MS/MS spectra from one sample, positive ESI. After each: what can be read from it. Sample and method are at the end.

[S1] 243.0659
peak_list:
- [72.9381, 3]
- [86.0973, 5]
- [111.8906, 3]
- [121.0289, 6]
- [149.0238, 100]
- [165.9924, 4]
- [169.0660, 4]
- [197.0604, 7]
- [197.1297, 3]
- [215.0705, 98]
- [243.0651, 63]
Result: C14H11O4+; most likely C14H10O4 as [M+H]+. No structure assigned. (p = 0.87). RT = 66 s.
Chance of each structure for C14H10O4 [M+H]+: 6-hydroxy-3-(4-hydroxyphenyl)-3H-1-benzofuran-2-one, O=C1Oc2cc(O)ccc2C1c1ccc(O)cc1: 0.22 | not listed: 0.78

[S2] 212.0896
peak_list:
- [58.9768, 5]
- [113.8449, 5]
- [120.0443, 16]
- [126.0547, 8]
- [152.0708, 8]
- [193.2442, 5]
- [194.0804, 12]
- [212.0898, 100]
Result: Assigned ions: 152.0708 C8H10NO2+, 126.0547 C6H8NO2+, 120.0443 C7H6NO+. Ion formula probably C8H15NNaO4+. (p = 0.62). RT = 32 s

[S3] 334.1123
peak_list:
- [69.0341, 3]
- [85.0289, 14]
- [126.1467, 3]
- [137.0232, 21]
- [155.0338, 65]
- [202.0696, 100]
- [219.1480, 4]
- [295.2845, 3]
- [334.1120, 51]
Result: Tentatively N2,N2-Dimethylguanosine, CN(C)c1nc2c(ncn2C2OC(CO)C(O)C2O)c(=O)[nH]1 or a related isomer (C12H17N5O5, [M+Na]+). (p = 0.56). RT = 34 s.
Chance of each structure for C12H17N5O5 [M+Na]+: N2,N2-Dimethylguanosine, CN(C)c1nc2c(ncn2C2OC(CO)C(O)C2O)c(=O)[nH]1: 0.39 | not listed: 0.61

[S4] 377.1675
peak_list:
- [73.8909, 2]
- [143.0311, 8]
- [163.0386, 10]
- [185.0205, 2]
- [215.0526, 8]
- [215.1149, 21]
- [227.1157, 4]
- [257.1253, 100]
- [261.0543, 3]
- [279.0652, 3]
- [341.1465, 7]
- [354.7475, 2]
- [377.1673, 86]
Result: Fragments: 215.0526 C7H12NaO6+, 163.0386 C9H7O3+. C17H26N2NaO6+; most likely C17H26N2O6 as [M+Na]+. No structure assigned. (p = 0.88). RT = 44 s

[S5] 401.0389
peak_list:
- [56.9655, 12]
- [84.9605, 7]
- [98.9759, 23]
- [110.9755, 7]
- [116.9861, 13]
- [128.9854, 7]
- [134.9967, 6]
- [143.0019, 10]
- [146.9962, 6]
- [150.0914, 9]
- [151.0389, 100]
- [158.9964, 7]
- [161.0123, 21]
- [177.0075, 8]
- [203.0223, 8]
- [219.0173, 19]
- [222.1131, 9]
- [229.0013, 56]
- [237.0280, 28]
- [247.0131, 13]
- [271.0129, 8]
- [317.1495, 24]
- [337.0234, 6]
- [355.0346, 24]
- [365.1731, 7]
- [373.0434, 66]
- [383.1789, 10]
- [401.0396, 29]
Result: Reads as metal adduct ion. (p = 0.72). RT = 33 s

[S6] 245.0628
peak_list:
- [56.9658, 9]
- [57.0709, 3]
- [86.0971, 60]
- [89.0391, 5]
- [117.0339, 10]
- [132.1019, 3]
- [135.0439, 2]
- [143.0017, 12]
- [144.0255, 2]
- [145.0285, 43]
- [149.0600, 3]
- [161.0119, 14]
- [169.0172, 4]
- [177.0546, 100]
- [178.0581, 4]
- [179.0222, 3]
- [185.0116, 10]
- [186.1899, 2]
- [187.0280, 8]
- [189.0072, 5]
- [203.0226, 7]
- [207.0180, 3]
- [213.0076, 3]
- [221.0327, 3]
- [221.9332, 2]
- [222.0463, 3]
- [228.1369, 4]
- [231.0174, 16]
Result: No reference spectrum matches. No confident formula. Small ions: 89.0391 C7H5+. RT = 72 s

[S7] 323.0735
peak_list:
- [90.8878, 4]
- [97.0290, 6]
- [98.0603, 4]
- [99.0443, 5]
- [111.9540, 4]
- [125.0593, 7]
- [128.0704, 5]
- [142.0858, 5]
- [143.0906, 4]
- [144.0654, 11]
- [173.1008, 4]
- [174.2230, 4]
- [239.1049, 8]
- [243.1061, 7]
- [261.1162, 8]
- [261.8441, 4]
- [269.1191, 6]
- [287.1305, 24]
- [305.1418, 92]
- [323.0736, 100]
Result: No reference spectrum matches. No confident formula. Small ions: 144.0654 C6H10NO3+, 99.0443 C5H7O2+, 97.0290 C5H5O2+. RT = 15 s

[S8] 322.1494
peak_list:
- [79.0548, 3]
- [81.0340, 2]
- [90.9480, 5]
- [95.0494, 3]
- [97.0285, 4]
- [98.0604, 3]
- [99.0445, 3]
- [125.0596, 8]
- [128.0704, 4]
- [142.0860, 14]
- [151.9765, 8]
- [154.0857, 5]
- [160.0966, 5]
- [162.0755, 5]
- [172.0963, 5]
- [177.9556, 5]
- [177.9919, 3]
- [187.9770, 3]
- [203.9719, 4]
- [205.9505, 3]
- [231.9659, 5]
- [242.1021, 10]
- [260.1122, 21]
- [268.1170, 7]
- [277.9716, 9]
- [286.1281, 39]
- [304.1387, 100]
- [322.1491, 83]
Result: Ion formula probably C13H24NO8+. (p = 0.70). RT = 18 s

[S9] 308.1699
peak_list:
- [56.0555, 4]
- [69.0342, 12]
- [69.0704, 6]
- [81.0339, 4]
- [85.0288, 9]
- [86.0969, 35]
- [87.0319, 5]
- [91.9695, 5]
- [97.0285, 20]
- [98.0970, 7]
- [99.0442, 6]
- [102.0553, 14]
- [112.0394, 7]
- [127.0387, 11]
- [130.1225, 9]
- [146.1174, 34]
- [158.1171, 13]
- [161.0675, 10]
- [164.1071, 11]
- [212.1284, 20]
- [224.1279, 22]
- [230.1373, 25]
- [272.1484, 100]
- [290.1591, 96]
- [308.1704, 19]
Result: Fragment formulas: 224.1279 C12H18NO3+, 146.1174 C7H16NO2+, 86.0969 C5H12N+. C13H26NO7+; most likely C13H25NO7 as [M+H]+. No structure assigned. RT = 48 s

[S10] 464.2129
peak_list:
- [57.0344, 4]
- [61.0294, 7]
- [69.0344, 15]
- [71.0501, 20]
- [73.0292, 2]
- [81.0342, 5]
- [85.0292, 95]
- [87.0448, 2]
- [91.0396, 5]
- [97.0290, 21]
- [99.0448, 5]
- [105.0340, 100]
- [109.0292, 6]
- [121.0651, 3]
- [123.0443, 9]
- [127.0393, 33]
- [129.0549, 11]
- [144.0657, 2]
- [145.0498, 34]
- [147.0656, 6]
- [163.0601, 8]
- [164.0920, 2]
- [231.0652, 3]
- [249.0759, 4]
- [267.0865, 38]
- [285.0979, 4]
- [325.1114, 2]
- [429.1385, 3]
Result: Fragments: 105.0340 C7H5O+, 85.0292 C4H5O2+. Tentatively Phenethyl sophoroside, OCC1OC(OC2C(OCCc3ccccc3)OC(CO)C(O)C2O)C(O)C(O)C1O or a related isomer (C20H30O11, [M+NH4]+). (p = 0.51). RT = 55 s

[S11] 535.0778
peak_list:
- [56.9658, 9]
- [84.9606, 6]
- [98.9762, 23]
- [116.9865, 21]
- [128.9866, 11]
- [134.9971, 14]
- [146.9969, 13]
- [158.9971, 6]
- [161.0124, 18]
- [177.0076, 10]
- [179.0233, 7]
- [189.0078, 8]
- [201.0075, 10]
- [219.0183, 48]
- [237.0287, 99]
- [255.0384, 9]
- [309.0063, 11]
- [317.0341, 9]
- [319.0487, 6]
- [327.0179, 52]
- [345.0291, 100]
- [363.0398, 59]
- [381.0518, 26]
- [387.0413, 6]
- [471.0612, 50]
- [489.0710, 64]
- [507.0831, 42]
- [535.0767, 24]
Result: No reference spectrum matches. No confident formula. Mass differences fit CO to 507.0831, CH2O2 + H2O to 471.0612. RT = 65 s

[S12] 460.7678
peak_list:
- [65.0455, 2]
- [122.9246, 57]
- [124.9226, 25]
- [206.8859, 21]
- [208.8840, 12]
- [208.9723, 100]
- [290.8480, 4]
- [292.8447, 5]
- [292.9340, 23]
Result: Reads as inorganic or metal-containing ion. (p = 0.80). RT = 14 s

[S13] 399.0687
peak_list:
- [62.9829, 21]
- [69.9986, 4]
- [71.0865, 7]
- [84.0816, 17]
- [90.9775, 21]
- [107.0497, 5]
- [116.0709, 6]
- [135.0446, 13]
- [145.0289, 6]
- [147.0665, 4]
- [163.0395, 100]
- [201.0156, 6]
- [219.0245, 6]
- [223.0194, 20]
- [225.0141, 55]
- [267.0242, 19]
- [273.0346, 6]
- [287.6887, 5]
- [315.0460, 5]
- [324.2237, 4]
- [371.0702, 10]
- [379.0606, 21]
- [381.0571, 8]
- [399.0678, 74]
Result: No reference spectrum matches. Tentative formulas, best first: C15H15N2O11+, score 0.22. Small ions: 116.0709 C5H10NO2+, 107.0497 C7H7O+, 84.0816 C5H10N+. RT = 40 s

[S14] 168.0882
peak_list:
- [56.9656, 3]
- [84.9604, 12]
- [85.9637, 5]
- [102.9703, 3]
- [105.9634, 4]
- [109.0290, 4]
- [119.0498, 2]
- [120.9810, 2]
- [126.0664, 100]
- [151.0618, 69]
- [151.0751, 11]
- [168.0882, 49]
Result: Tentatively 2-(4-methyl-6-oxo-1H-pyrimidin-2-yl)guanidine, Cc1cc(=O)[nH]c(N=C(N)N)n1 (C6H9N5O, [M+H]+). (p = 0.55). RT = 29 s.
Chance of each structure for C6H9N5O [M+H]+: 2-(4-methyl-6-oxo-1H-pyrimidin-2-yl)guanidine, Cc1cc(=O)[nH]c(N=C(N)N)n1: 0.55 | 2-amino-5,6,7,8-tetrahydro-3H-pteridin-4-one, Nc1nc2c(c(=O)[nH]1)NCCN2: 0.03 | not listed: 0.42

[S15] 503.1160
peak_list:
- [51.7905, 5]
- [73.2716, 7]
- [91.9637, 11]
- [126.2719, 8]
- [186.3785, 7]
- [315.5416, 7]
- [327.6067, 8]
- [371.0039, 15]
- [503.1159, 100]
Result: Ion formula probably C19H28KO13+. This ion alone may not settle the call. RT = 36 s

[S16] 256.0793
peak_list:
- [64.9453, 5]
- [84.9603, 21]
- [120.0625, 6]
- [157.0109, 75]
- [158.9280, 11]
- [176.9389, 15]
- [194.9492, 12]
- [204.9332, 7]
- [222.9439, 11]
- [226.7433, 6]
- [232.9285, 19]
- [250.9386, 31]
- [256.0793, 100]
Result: C9H15NNaO6+; most likely C9H15NO6 as [M+Na]+. No structure assigned. RT = 49 s

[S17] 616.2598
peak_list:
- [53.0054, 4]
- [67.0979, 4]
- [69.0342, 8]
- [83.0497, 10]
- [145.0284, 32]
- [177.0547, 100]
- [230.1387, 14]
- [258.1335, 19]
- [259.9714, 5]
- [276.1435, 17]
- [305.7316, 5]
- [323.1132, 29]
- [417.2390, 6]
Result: Main product ions: 323.1132 C16H19O7+, 258.1335 C12H20NO5+, 177.0547 C10H9O3+, 145.0284 C9H5O2+. C28H42NO14+; most likely C28H41NO14 as [M+H]+. No structure assigned. (p = 0.87). RT = 92 s

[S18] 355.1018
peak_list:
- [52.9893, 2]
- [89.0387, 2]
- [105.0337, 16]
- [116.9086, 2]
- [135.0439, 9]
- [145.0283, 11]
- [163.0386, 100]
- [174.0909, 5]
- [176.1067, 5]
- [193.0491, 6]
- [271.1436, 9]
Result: Tentatively Chlorogenic Acid, O=C(C=Cc1ccc(O)c(O)c1)OC1CC(O)(C(=O)O)CC(O)C1O (C16H18O9, [M+H]+). (p = 0.52). RT = 48 s.
Chance of each structure for C16H18O9 [M+H]+: Chlorogenic Acid, O=C(C=Cc1ccc(O)c(O)c1)OC1CC(O)(C(=O)O)CC(O)C1O: 0.52 | Cryptochlorogenic acid, O=C(C=Cc1ccc(O)c(O)c1)OC1C(O)CC(O)(C(=O)O)CC1O: 0.10 | 1-Caffeoylquinic acid, O=C(C=Cc1ccc(O)c(O)c1)OC1(C(=O)O)CC(O)C(O)C(O)C1: 0.08 | 3-O-caffeoyl-2-(2-propyl)-2-hydroxybutanedioic acid, CC(C)C(O)(C(=O)O)C(OC(=O)C=Cc1ccc(O)c(O)c1)C(=O)O: 0.05 | O=C(C=Cc1ccc(O)c(O)c1)OC(=O)C1(O)CC(O)C(O)C(O)C1: 0.04 | not listed: 0.21

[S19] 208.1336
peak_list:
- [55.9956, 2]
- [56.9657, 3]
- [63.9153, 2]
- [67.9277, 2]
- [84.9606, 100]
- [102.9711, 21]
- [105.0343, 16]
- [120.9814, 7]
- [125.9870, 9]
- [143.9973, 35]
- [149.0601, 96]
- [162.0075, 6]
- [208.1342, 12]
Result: Ion formula probably C12H18NO2+. Some main peaks are unassigned, so the spectrum may be mixed. RT = 61 s

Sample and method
Sample origin: Solanum tuberosum
Mass spectrometer: Orbitrap
Material: tuber skin (periderm)
Extract: methanol with 1% acetic acid
